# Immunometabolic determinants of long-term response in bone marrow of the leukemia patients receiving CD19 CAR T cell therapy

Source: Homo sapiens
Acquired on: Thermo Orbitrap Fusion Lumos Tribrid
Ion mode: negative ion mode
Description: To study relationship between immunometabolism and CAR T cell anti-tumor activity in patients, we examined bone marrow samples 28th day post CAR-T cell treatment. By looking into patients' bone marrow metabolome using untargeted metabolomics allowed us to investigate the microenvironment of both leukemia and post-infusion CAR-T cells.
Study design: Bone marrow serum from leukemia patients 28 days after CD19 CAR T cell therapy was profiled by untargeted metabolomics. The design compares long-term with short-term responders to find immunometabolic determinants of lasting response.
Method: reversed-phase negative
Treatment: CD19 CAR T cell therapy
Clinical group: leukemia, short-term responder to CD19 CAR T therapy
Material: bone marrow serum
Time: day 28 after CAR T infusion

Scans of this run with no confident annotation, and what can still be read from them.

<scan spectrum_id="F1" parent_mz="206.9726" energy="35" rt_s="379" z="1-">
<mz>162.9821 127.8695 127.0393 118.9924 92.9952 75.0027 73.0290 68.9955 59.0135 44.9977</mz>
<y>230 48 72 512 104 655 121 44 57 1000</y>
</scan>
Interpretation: Neutral losses: CO2 to 162.9821. No confident formula. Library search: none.

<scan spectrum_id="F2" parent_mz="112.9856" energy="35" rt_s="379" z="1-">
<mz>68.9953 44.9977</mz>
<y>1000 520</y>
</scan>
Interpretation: [M-H]- of C2HF3O2, probably Trifluoroacetic acid, O=C(O)C(F)(F)F. Class: Carboxylic acids and derivatives.
Candidates for C2HF3O2 [M-H]-, with the chance of each: Trifluoroacetic acid, O=C(O)C(F)(F)F (81%) | other (19%)
Annotated peaks: 68.9953 CF3- (loss of CO2)

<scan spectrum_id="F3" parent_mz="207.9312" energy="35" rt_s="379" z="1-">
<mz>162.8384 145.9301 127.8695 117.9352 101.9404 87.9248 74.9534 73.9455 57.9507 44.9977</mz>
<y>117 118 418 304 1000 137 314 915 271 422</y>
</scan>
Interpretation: Reads as inorganic or metal-containing ion.

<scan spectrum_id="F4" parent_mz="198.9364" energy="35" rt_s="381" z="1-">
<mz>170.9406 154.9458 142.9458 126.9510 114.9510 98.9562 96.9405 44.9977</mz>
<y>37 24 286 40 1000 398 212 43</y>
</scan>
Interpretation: Reads as inorganic or metal-containing ion.

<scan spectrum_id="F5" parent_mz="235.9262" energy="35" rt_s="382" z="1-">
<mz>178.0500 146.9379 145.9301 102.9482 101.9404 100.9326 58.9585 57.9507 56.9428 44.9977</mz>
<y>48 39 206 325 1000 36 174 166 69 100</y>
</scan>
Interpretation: Reads as inorganic or metal-containing ion.

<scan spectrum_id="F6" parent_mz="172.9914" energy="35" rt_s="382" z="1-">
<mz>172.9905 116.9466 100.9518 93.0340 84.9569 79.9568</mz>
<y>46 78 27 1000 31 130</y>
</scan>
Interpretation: [M-H]- of C6H6O4S, probably Phenylsulfate, O=S(=O)(O)Oc1ccccc1. Class: Organic sulfuric acids and derivatives.
Candidates for C6H6O4S [M-H]-, with the chance of each: Phenylsulfate, O=S(=O)(O)Oc1ccccc1 (82%) | other (18%)
Annotated peaks: 172.9905 precursor | 93.0340 C6H5O- from *Oc1ccccc1

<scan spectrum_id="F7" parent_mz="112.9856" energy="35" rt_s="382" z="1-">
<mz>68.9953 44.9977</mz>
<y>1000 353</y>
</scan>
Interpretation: [M-H]- of C2HF3O2, probably Trifluoroacetic acid, O=C(O)C(F)(F)F. Class: Carboxylic acids and derivatives.
Candidates for C2HF3O2 [M-H]-, with the chance of each: Trifluoroacetic acid, O=C(O)C(F)(F)F (81%) | other (19%)
Annotated peaks: 68.9953 CF3- (loss of CO2)

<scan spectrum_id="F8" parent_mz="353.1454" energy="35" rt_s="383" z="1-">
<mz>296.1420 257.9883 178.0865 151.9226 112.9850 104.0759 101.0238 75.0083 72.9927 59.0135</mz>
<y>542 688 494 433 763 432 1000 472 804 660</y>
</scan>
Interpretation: Tentative composition C14H25O10-. Some main peaks are unassigned, so the spectrum may be mixed.
